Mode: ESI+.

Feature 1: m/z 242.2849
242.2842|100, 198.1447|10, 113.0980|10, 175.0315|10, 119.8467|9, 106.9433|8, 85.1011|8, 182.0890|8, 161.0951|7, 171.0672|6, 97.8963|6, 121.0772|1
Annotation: Ion formula probably C16H36N+. tR 558 s.

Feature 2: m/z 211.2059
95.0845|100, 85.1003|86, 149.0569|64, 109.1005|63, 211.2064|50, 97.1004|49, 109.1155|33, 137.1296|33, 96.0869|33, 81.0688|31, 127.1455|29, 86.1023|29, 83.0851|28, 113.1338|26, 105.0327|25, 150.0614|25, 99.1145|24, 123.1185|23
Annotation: The ion is C14H27O+. A better scan would help confirm this. tR 424 s.

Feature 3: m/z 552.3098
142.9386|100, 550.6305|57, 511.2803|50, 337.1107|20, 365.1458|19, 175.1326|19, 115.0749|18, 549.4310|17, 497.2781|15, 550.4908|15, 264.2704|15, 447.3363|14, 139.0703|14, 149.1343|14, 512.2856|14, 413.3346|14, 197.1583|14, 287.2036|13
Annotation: Small ions: 149.1343 C11H17+. tR 547 s.

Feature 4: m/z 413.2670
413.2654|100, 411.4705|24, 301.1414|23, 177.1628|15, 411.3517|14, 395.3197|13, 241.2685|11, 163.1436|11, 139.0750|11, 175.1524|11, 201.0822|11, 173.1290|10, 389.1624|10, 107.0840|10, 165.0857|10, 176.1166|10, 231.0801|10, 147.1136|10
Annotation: Ion formula probably C24H38NaO4+. A better scan would help confirm this. tR 510 s.

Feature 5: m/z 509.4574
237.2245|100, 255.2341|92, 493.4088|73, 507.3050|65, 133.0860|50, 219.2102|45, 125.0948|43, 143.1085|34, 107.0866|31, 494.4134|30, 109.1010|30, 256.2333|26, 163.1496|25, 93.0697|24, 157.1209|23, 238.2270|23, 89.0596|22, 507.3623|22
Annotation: Ion formula probably C32H61O4+. This ion alone may not settle the call. (p = 0.52). tR 438 s.
Fragment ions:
255.2341 C16H31O2+
237.2245 C16H29O+
163.1496 C12H19+
143.1085 C8H15O2+
109.1010 C8H13+
107.0866 C8H11+
93.0697 C7H9+

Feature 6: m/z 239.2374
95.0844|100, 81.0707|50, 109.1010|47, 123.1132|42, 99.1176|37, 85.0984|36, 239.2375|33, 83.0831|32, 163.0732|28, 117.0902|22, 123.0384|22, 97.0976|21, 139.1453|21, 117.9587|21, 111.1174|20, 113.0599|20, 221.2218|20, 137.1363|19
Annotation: The ion is C16H31O+. A better scan would help confirm this. Much of the strong signal is not assigned to this ion. tR 466 s.

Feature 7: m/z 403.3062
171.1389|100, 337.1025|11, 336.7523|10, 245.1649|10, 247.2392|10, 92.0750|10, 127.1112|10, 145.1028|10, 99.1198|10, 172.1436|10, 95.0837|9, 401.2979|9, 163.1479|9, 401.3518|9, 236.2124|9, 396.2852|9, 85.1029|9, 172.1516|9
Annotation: Likely Triethylene glycol bis(2-ethylhexanoate), CCCCC(CC)C(=O)OCCOCCOCCOC(=O)C(CC)CCCC or a close isomer (C22H42O6, [M+H]+). (p = 0.73). tR 449 s.
Fragment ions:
171.1389 C10H19O2+
163.1479 C12H19+
145.1028 C11H13+
127.1112 C8H15O+
85.1029 C6H13+
Ranked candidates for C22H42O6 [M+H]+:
Triethylene glycol bis(2-ethylhexanoate), CCCCC(CC)C(=O)OCCOCCOCCOC(=O)C(CC)CCCC: 43%
2-[2-(2-octanoyloxyethoxy)ethoxy]ethyl octanoate, CCCCCCCC(=O)OCCOCCOCCOC(=O)CCCCCCC: 5%
2-[2-[2-(2-ethylhexanoyloxy)ethoxy]ethoxy]ethyl octanoate, CCCCCCCC(=O)OCCOCCOCCOC(=O)C(CC)CCCC: 3%
CCCCC(CC)C(=O)OCCOCCOC(CCCC)(C(=O)O)C(C)CC: 3%
something else: 46%

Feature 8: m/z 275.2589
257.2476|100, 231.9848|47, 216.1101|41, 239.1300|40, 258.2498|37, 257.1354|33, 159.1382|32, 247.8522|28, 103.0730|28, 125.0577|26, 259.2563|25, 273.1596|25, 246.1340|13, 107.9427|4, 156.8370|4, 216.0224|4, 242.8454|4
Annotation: Ion formula probably C16H35O3+. A better scan would help confirm this. Much of the strong signal is not assigned to this ion. tR 466 s.

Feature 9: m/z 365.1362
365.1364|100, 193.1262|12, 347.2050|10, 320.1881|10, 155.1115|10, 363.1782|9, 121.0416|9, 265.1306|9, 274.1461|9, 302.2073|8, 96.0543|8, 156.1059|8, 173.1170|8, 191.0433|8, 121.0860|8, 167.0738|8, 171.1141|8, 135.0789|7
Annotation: Ion formula probably C20H22NaO5+. This ion alone may not settle the call. tR 261 s.

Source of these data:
Species: Homo sapiens
Mass spectrometer: maXis
Preparation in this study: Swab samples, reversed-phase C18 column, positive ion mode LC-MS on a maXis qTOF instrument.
This injection: method: C18 column, positive mode, maXis; material: swab, ear
Dataset: Surferbiome Morocco
Keywords: surferbiome, americangut
